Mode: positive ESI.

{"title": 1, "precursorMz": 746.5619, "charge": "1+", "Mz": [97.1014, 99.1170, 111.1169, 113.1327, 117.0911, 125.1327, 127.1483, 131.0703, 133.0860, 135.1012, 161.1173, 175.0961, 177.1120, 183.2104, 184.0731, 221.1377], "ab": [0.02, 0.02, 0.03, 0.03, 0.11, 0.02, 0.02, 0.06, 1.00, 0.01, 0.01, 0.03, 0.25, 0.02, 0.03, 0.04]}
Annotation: [M+NH4]+ of C37H76O13; a weak lead is CCCCCCCCCCCCCOCCOCCOCCOCCOCCOCCOCCOCCOCCOCCOCCOCCO or something close to it. Likely class: Organooxygen compounds. RT 17.8 min.
Ranked candidates for C37H76O13 [M+NH4]+: CCCCCCCCCCCCCOCCOCCOCCOCCOCCOCCOCCOCCOCCOCCOCCOCCO: 0.18; CC(C)CCCCCCCCCCOCCOCCOCCOCCOCCOCCOCCOCCOCCOCCOCCOCCO: 0.06; something else: 0.76
Annotated peaks: m/z 117.0911 C6H13O2+; m/z 131.0703 C6H11O3+; m/z 133.0860 C6H13O3+; m/z 177.1120 C8H17O4+

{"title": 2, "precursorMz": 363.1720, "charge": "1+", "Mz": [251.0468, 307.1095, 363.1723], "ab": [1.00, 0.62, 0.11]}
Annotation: Best ion formula, uncertain: C20H28O4P+. Likely class: Organic phosphoric acids and derivatives. RT 18.9 min.
Ranked candidates for C20H27O4P [M+H]+: bis(4-tert-butylphenyl) hydrogen phosphate, CC(C)(C)c1ccc(OP(=O)(O)Oc2ccc(C(C)(C)C)cc2)cc1: 0.23; bis(2-tert-butylphenyl) hydrogen phosphate, CC(C)(C)c1ccccc1OP(=O)(O)Oc1ccccc1C(C)(C)C: 0.08; something else: 0.69
Annotated peaks: m/z 251.0468 C12H12O4P+ (loss of C8H16); m/z 307.1095 C16H20O4P+ (loss of C4H8); m/z 363.1723 precursor

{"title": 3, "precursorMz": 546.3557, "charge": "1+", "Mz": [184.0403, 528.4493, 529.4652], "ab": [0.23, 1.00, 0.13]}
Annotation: Composition C28H53NO7P+; not identified further. A better scan would help confirm this. Much of the strong signal is not assigned to this ion. RT 18.4 min.

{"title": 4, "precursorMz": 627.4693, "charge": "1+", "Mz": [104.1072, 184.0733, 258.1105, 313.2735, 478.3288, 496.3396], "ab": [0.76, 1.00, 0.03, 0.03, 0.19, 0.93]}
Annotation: Likely formula C31H64NO8P ([M+NH4]+, ion C31H68N2O8P+). RT 18.7 min.
Ranked candidates for C31H64NO8P [M+NH4]+: CCCCCCCCCCCCCCCC(=O)OCC(COP(=O)([O-])OCC[N+](C)(C)C)OC(O)CCCCCC (in silico): 0.07; CCCCCCCCCCCCCCCC(=O)OCC(COP(=O)([O-])OCC[N+](C)(C)C)OCCCCCCCO (in silico): 0.06; something else: 0.87
Annotated peaks: m/z 104.1072 C5H14NO+; m/z 184.0733 C5H15NO4P+; m/z 496.3396 C24H51NO7P+ (loss of C7H17NO)

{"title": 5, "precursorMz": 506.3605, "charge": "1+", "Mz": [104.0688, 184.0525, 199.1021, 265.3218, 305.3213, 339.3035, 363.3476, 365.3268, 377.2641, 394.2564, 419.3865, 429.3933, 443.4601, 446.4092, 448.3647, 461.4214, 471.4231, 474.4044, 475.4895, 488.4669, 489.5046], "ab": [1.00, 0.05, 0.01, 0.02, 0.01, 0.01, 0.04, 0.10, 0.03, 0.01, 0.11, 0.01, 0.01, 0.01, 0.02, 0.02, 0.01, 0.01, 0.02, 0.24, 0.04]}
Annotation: Composition C26H53NO6P+; not identified further. A better scan would help confirm this. RT 18.3 min.

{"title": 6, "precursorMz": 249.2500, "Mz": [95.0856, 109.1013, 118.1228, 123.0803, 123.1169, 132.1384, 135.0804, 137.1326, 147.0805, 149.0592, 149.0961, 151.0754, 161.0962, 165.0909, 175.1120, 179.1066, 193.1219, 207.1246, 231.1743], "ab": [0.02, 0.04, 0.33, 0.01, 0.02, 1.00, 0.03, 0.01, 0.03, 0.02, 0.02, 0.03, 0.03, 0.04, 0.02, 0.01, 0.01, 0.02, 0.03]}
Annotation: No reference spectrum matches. Formula: undetermined. RT 18.2 min.

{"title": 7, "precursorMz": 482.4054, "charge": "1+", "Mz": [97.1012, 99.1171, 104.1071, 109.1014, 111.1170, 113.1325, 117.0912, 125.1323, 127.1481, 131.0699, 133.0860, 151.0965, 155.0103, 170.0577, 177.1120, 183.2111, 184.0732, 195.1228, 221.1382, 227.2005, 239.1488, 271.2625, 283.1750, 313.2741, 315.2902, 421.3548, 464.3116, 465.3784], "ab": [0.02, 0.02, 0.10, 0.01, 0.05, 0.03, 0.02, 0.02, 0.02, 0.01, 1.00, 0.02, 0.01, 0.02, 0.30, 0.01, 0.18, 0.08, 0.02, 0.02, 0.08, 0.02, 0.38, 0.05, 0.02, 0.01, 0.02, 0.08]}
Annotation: Likely formula C25H52O7 ([M+NH4]+, ion C25H56NO7+). RT 18.4 min.
Ranked candidates for C25H52O7 [M+NH4]+: CCCCCCCCCCCCCOCCOCCOCCOCCOCCOCCO: 0.24; CCCCCCCCCCCC(C)OCCOCCOCCOCCOCCOCCO (in silico): 0.08; something else: 0.68
Annotated peaks: m/z 111.1170 C8H15+; m/z 195.1228 C8H19O5+; m/z 239.1488 C10H23O6+; m/z 283.1750 C12H27O7+ (loss of C13H29N); m/z 465.3784 C25H53O7+ (loss of NH3)

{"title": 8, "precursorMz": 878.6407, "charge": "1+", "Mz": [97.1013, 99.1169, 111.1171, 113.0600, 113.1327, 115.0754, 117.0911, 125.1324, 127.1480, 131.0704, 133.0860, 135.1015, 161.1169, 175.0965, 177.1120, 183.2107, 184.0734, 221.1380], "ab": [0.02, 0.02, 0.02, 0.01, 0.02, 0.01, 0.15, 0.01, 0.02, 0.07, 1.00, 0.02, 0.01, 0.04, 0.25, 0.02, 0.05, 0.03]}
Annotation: [M+NH4]+ of C43H88O16; a weak lead is CCCCCCCCCCCCCOCCOCCOCCOCCOCCOCCOCCOCCOCCOCCOCCOCCOCCOCCOCCO or something close to it. Likely class: Organooxygen compounds. RT 17.7 min.
Ranked candidates for C43H88O16 [M+NH4]+: CCCCCCCCCCCCCOCCOCCOCCOCCOCCOCCOCCOCCOCCOCCOCCOCCOCCOCCOCCO: 0.12; CC(C)CCCCCCCCCCOCCOCCOCCOCCOCCOCCOCCOCCOCCOCCOCCOCCOCCOCCOCCO: 0.12; something else: 0.76
Annotated peaks: m/z 117.0911 C6H13O2+; m/z 131.0704 C6H11O3+; m/z 133.0860 C6H13O3+; m/z 175.0965 C8H15O4+; m/z 177.1120 C8H17O4+

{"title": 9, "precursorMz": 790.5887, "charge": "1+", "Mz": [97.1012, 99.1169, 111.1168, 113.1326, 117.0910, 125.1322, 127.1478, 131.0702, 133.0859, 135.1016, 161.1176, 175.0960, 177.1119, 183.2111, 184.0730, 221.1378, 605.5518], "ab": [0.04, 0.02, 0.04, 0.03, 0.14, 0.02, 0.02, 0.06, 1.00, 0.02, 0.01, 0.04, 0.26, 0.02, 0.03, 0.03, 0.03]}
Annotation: Likely formula C39H80O14 ([M+NH4]+, ion C39H84NO14+). RT 17.6 min.
Ranked candidates for C39H80O14 [M+NH4]+: CCCCCCCCCCCCCOCCOCCOCCOCCOCCOCCOCCOCCOCCOCCOCCOCCOCCO: 0.15; CC(C)CCCCCCCCCCOCCOCCOCCOCCOCCOCCOCCOCCOCCOCCOCCOCCOCCO: 0.11; something else: 0.74
Annotated peaks: m/z 117.0910 C6H13O2+; m/z 131.0702 C6H11O3+; m/z 133.0859 C6H13O3+; m/z 177.1119 C8H17O4+

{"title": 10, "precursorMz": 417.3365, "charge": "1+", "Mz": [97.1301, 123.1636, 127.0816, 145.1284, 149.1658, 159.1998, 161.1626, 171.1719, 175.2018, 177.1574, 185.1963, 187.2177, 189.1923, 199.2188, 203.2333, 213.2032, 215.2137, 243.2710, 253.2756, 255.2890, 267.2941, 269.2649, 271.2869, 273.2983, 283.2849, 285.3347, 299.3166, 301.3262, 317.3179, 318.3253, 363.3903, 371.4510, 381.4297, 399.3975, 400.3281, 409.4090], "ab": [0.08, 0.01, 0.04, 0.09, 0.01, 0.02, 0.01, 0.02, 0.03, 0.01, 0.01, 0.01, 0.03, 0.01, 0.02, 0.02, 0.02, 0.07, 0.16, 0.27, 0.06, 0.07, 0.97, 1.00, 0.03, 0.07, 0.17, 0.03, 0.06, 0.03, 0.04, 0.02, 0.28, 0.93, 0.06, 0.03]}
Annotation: Composition C27H45O3+; not identified further. A better scan would help confirm this. Much of the strong signal is not assigned to this ion. RT 17.3 min.

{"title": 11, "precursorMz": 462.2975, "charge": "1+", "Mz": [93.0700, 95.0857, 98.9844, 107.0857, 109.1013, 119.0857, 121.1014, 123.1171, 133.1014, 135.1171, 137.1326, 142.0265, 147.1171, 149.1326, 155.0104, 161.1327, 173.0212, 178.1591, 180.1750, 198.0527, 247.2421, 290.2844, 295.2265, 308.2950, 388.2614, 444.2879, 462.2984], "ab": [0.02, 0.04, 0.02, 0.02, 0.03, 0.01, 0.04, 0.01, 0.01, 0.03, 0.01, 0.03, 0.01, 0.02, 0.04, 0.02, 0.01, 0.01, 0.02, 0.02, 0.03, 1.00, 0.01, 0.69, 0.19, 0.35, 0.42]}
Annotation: Probably LPE O-18:3, C23H44NO6P, as [M+H]+. RT 18.8 min.
Annotated peaks: m/z 95.0857 C7H11+; m/z 155.0104 C3H8O5P+; m/z 290.2844 C20H36N+ (loss of C3H9O6P); m/z 308.2950 C20H38NO+ (loss of C3H7O5P); m/z 388.2614 C20H39NO4P+ (loss of C3H6O2); m/z 444.2879 C23H43NO5P+ (loss of H2O); m/z 462.2984 precursor

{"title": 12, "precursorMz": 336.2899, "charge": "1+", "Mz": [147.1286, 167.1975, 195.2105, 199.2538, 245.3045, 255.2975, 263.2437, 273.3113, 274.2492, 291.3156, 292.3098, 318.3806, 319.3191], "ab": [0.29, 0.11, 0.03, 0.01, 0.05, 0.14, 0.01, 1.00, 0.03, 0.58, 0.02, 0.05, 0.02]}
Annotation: Best ion formula, uncertain: C21H38NO2+. Much of the strong signal is not assigned to this ion. RT 18.0 min.

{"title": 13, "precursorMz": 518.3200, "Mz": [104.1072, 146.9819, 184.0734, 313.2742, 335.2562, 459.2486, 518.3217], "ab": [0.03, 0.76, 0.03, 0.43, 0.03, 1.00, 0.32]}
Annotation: Likely formula C24H50NO7P ([M+Na]+, ion C24H50NNaO7P+). Likely class: Glycerophospholipids. RT 17.5 min.
Annotated peaks: m/z 146.9819 C2H5NaO4P+; m/z 313.2742 C19H37O3+; m/z 459.2486 C21H41NaO7P+ (loss of C3H9N); m/z 518.3217 precursor

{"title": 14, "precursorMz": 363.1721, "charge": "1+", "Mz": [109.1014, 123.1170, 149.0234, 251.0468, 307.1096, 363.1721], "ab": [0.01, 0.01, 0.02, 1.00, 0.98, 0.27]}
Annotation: Best ion formula, uncertain: C20H28O4P+. Likely class: Organic phosphoric acids and derivatives. RT 17.4 min.
Ranked candidates for C20H27O4P [M+H]+: bis(4-tert-butylphenyl) hydrogen phosphate, CC(C)(C)c1ccc(OP(=O)(O)Oc2ccc(C(C)(C)C)cc2)cc1: 0.23; bis(2-tert-butylphenyl) hydrogen phosphate, CC(C)(C)c1ccccc1OP(=O)(O)Oc1ccccc1C(C)(C)C: 0.08; something else: 0.69
Annotated peaks: m/z 251.0468 C12H12O4P+ (loss of C8H16); m/z 307.1096 C16H20O4P+ (loss of C4H8); m/z 363.1721 precursor

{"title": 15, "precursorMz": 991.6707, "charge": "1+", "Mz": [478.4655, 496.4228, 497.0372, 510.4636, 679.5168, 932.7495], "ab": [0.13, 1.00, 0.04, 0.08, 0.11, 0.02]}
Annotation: Best ion formula, uncertain: C48H101N2O14P2+. RT 17.6 min.
Annotated peaks: m/z 679.5168 C37H77O6P2+

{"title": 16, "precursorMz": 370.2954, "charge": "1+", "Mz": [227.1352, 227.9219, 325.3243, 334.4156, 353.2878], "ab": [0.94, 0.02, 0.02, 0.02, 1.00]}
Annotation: Composition C21H40NO4+; not identified further. A better scan would help confirm this. Much of the strong signal is not assigned to this ion. RT 17.6 min.

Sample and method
Source: Mus musculus; MERS coronavirus
Acquired on: LTQ Orbitrap Velos
Preparation in this study: MPLEx chloroform/methanol extraction of lung homogenate; lipid (organic) phase analysed by LC-MS/MS on an LTQ Orbitrap Velos, positive mode, HSS T3 column.
Run details: material: lung; treatment: icMERS-CoV MA1 infection, 5x10^6 pfu; strain: C57BL/6J-hDPP4; method: lipidomics LC-MS/MS positive mode, LTQ Orbitrap Velos, HSS T3; time: day 7; dose: 5x10^6 pfu
Project: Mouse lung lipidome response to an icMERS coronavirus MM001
